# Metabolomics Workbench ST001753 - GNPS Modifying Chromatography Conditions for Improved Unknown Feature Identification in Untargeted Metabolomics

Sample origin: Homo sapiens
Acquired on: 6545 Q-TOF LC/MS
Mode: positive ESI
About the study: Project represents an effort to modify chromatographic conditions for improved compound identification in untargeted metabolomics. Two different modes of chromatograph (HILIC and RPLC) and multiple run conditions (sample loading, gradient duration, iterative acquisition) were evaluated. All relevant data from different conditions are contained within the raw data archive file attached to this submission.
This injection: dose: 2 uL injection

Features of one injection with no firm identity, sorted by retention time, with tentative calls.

MsmsSpectrum(Id=1, PrecMz=352.3207, PrecursorCharge="1+", RtSeconds=6410, peak_mz=[57.0703,83.0848,85.0632,95.0864,97.0999,101.0599,109.1004,110.1048,123.1172,142.1582,151.1484,209.1524,274.0825,335.2943], rel_int=[35.6,30.4,21.3,100.0,23.1,20.2,30.1,19.6,31.2,13.7,16.2,21.4,16.0,39.1], label=["C4H9+","C6H11+","","","","C5H9O2+","C8H13+","","C9H15+","C9H20N+","C11H19+","C13H21O2+","","C22H39O2+"])
ID: Best ion formula, uncertain: C22H42NO2+. (p = 0.85)

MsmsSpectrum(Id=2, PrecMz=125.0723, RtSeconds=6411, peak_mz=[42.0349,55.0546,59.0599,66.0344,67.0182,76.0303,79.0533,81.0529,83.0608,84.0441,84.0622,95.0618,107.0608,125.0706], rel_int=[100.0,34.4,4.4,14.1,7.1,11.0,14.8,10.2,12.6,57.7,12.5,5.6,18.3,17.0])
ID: Composition C6H9N2O+; not identified further.

MsmsSpectrum(Id=3, PrecMz=336.3255, PrecursorCharge="1+", RtSeconds=6413, peak_mz=[57.0703,69.0704,81.0692,83.0860,85.1018,95.0844,97.0640,97.1008,109.0997,119.0854,142.1228,193.1959,235.2057,319.2969], rel_int=[40.8,98.9,59.8,90.7,39.5,100.0,39.0,65.6,49.5,58.8,68.5,36.6,43.3,59.5], label=["C4H9+","C5H9+","C6H9+","C6H11+","C6H13+","C7H11+","C6H9O+","C7H13+","","C9H11+","C8H16NO+","C14H25+","C16H27O+","C22H39O+"])
ID: A weak lead: FA 22:2 amide, C22H41NO, [M+H]+. (p = 0.71)

MsmsSpectrum(Id=4, PrecMz=219.1741, PrecursorCharge="1+", RtSeconds=6414, peak_mz=[41.0388,57.0701,69.0700,81.0692,105.0696,123.0775,123.0998,133.0999,135.0768,135.1152,148.1082,149.1308,189.1249,219.1736], rel_int=[25.0,13.5,29.6,14.0,6.5,14.6,3.6,11.4,9.2,14.7,4.9,21.4,18.9,100.0], label=["C3H5+","C4H9+","C5H9+","C6H9+","C8H9+","","","C10H13+","","","","","","C15H23O+ (precursor)"])
ID: Ion C15H23O+, likely [M+H]+ of C15H22O; structure open. (p = 0.82).
Possible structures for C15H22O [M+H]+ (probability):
  0.32 beta-Sinensal, C=CC(=C)CCC=C(C)CCC=C(C)C=O
  0.12 Valerenal, CC(C=O)=CC1CCC(C)C2CCC(C)=C12
  0.56 not listed

MsmsSpectrum(Id=5, PrecMz=158.1535, PrecursorCharge="1+", RtSeconds=6425, peak_mz=[43.0544,44.0501,46.0294,46.0657,55.0560,57.0711,102.0898,158.1521], rel_int=[39.4,34.6,97.3,30.0,20.9,100.0,33.4,32.9], label=["C3H7+","C2H6N+","CH4NO+","C2H8N+","","","","C9H20NO+ (precursor)"])
ID: Ion C9H20NO+, likely [M+H]+ of C9H19NO; structure open. (p = 0.92)

MsmsSpectrum(Id=6, PrecMz=290.2686, PrecursorCharge="1+", RtSeconds=6434, peak_mz=[44.0489,57.0704,58.0655,74.0599,88.0760,104.0684,111.0795,118.0865,122.0803,172.0766,216.9769,219.1728,242.2478,290.2692], rel_int=[5.9,9.9,13.4,12.8,26.6,5.9,5.1,8.8,18.9,5.9,5.5,6.2,97.7,100.0], label=["C2H6N+","C4H9+","C3H8N+","C3H8NO+","C4H10NO+","","C7H11O+","C5H12NO2+","C4H12NO3+","","","","C15H32NO+","C16H36NO3+ (precursor)"])
ID: [M+H]+ of C16H35NO3; a weak lead is N,N-bis(2-hydroxyethyl)dodecan-1-amine oxide, CCCCCCCCCCCC[N+]([O-])(CCO)CCO or something close to it. (p = 0.51).
Possible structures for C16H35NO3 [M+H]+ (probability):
  0.30 N,N-bis(2-hydroxyethyl)dodecan-1-amine oxide, CCCCCCCCCCCC[N+]([O-])(CCO)CCO
  0.70 not listed

MsmsSpectrum(Id=7, PrecMz=230.1396, PrecursorCharge="1+", RtSeconds=6436, peak_mz=[42.0342,44.0507,57.0708,82.0673,95.0845,107.0594,108.0448,124.0863,148.0863,148.1131,149.0853,173.0726,189.1093,230.1388], rel_int=[11.7,10.9,5.7,4.7,3.9,7.0,4.0,40.7,17.0,5.2,10.6,6.3,3.9,100.0], label=["C2H4N+","","C4H9+","","C7H11+","C6H7N2+","","C6H10N3+","C8H10N3+","","","","","C12H16N5+ (precursor)"])
ID: Best ion formula, uncertain: C12H16N5+. (p = 0.67)

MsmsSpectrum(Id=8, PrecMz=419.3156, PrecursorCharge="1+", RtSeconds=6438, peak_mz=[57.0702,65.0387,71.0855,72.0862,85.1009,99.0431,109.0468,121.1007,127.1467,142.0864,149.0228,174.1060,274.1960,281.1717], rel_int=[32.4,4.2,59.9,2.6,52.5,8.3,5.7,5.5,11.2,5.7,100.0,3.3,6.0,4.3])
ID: Formula candidates: C26H43O4+ (69% of fragment height). If C26H43O4+: peaks explained: 149.0228 C8H5O3+, 121.1007 C9H13+, 99.0431 C5H7O2+, 85.1009 C6H13+, 71.0855 C5H11+, 65.0387 C5H5+, 57.0702 C4H9+. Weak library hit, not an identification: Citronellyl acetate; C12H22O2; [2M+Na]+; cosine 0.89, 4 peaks.
